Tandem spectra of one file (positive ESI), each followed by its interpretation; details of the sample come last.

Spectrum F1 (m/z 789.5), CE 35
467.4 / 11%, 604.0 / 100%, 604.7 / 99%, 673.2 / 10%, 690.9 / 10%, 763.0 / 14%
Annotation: Best ion formula, uncertain: C42H79NO10P+. What was isolated is the M+1 isotope of that ion. The spectrum may be mixed. Retention 60.2 min.

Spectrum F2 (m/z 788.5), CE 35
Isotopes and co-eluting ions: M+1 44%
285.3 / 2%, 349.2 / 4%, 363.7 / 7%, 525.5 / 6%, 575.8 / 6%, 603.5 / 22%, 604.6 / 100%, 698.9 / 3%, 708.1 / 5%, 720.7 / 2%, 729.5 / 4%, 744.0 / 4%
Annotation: Best ion formula, uncertain: C42H79NO10P+. Retention 60.7 min.

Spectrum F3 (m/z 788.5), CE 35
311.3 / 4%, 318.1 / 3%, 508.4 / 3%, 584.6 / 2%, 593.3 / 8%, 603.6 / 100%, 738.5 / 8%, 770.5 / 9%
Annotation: Best ion formula, uncertain: C42H79NO10P+. A better scan would help confirm this. The spectrum may be mixed. Retention 60.9 min.

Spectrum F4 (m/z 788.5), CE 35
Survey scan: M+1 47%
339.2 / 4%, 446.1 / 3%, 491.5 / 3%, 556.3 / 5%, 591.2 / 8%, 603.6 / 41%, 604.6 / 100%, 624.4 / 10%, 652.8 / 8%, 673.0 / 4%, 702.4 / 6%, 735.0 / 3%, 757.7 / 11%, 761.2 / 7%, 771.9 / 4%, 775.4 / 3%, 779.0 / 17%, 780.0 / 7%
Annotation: Best ion formula, uncertain: C42H79NO10P+. A better scan would help confirm this. Retention 61.1 min.

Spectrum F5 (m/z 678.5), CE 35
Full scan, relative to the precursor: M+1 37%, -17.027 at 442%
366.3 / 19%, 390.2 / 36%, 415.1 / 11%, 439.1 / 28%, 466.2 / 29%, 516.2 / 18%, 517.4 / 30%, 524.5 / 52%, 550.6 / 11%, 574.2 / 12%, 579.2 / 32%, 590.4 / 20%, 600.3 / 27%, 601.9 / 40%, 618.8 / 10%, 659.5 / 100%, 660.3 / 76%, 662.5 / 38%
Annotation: Best ion formula, uncertain: C36H73NO8P+. Retention 62.3 min.

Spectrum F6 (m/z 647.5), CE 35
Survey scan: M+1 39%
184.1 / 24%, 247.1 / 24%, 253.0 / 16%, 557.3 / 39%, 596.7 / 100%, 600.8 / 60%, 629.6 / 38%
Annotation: Reads as inorganic or metal-containing ion. Retention 62.8 min.

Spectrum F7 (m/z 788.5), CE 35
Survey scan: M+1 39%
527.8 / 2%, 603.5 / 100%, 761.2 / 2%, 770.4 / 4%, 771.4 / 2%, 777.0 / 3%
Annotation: Best ion formula, uncertain: C42H79NO10P+. Retention 62.9 min.

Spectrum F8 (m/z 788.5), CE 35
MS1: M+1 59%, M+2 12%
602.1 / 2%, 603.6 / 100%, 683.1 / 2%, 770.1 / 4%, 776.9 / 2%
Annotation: Likely formula C42H78NO10P ([M+H]+, ion C42H79NO10P+). A better scan would help confirm this. Retention 62.9 min.

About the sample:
Listed for the study as a whole: food metagenome, blank sample
Acquired on: LTQ-FT (Thermo Fisher Scientific)
Run details: organism: food metagenome; food: Bread
Study: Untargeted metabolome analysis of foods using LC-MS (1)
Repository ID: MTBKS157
